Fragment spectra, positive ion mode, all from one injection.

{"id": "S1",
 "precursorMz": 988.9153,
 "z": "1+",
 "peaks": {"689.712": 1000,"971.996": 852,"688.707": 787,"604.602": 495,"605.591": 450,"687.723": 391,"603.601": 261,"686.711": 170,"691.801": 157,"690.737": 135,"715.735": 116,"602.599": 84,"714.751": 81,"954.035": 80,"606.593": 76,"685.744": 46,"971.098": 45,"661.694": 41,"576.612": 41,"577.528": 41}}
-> Best ion formula, uncertain: C63H120NO6+. What was isolated is the M+2 isotope of that ion. RT 4369 s.

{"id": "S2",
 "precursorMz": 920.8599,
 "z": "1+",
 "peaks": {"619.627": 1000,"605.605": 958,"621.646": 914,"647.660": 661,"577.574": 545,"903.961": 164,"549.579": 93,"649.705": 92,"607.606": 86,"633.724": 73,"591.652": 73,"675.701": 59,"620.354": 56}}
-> Best ion formula, uncertain: C58H114NO6+. Likely class: Glycerolipids. RT 4351 s.
Peak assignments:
633.724 = C45H93+
675.701 = C46H91O2+

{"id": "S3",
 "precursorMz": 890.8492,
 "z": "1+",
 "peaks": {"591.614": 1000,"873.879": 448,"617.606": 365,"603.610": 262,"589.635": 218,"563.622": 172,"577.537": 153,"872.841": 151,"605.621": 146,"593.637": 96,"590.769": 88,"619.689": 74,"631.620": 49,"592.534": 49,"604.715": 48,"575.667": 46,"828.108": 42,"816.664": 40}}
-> Best ion formula, uncertain: C57H112NO5+. RT 4358 s.

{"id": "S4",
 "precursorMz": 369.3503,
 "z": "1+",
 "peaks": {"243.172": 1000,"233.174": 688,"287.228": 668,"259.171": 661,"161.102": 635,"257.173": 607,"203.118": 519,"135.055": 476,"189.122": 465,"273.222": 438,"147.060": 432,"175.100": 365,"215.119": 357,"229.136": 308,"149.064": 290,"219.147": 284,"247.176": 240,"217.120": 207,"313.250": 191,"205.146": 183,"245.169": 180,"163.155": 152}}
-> The ion is C27H45+. A better scan would help confirm this. Some main peaks are unassigned, so the spectrum may be mixed. RT 4359 s.

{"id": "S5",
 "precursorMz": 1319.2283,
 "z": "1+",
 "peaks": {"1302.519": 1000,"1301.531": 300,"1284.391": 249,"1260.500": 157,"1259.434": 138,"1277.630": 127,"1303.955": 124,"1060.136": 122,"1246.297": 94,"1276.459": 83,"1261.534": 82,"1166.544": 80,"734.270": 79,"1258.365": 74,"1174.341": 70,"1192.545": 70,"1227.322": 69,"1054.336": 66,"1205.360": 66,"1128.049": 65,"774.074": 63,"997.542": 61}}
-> Best ion formula, uncertain: C90H160NO4+. This ion alone may not settle the call. RT 4367 s.

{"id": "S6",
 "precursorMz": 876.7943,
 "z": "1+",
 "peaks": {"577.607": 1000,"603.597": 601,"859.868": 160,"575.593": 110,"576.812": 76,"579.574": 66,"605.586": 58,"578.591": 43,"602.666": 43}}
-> The ion is C55H106NO6+. A better scan would help confirm this. RT 4356 s.

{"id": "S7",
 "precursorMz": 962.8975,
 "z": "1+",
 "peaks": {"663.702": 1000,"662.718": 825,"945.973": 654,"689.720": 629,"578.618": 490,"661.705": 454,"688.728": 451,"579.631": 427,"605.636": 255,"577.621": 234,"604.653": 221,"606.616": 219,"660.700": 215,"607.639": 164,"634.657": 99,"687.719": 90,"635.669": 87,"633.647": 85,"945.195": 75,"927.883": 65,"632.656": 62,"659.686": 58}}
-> Best ion formula, uncertain: C61H118NO6+. Likely class: Glycerolipids. What was isolated is the M+2 isotope of that ion. RT 4366 s.

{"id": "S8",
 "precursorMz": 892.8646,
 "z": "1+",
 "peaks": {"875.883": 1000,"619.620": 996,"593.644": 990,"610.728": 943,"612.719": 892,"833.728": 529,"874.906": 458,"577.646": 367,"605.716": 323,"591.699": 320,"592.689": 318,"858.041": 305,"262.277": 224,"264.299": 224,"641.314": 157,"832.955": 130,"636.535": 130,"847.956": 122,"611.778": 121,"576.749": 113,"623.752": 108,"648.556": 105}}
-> Best ion formula, uncertain: C57H114NO5+. A better scan would help confirm this. RT 4400 s.

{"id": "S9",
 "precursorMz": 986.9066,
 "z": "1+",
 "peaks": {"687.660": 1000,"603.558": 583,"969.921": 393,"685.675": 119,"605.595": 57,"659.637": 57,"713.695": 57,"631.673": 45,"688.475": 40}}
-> The ion is C63H120NO6+. A better scan would help confirm this. RT 4362 s.
Peak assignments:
603.558 = C39H73NO3+•
631.673 = C44H87O+
687.660 = C46H87O3+

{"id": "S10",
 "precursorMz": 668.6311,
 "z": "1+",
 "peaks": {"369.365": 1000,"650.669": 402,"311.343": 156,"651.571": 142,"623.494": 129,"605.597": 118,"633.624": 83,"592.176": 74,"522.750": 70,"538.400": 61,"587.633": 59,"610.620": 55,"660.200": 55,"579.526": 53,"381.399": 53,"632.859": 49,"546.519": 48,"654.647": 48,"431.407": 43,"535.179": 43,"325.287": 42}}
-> The ion is C45H82NO2+. A better scan would help confirm this. Some main peaks are unassigned, so the spectrum may be mixed. RT 4374 s.

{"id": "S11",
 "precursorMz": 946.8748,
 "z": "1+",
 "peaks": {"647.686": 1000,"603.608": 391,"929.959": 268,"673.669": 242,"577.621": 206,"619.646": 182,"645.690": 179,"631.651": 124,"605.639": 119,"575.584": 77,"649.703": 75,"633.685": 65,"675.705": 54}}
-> Best ion formula, uncertain: C60H116NO6+. RT 4349 s.

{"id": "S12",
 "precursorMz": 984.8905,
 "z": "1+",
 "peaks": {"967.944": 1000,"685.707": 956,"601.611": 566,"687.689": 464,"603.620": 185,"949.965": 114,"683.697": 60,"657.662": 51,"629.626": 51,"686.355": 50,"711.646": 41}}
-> Best ion formula, uncertain: C63H118NO6+. Likely class: Glycerolipids. RT 4332 s.
Peak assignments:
711.646 = C44H87O6+

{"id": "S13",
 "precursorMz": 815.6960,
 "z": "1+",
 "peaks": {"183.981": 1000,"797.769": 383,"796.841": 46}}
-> Best ion formula, uncertain: C47H96N2O6P+. A better scan would help confirm this. RT 4387 s.

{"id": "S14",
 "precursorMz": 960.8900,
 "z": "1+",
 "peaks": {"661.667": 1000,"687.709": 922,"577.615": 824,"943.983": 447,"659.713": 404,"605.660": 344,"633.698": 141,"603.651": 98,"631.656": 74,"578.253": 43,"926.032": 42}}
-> Best ion formula, uncertain: C61H118NO6+. RT 4360 s.

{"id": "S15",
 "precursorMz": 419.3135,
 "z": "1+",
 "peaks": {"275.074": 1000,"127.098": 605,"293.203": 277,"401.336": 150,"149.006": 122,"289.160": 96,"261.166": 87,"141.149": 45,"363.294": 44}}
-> The ion is C26H43O4+. A better scan would help confirm this. Some main peaks are unassigned, so the spectrum may be mixed. RT 4395 s.

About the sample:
Source: Mus musculus
Mass spectrometer: LTQ Orbitrap Velos Pro
This injection: time: 2 days; method: lipidomics LC-MS/MS positive mode, LTQ Orbitrap Velos Pro; material: lung
Data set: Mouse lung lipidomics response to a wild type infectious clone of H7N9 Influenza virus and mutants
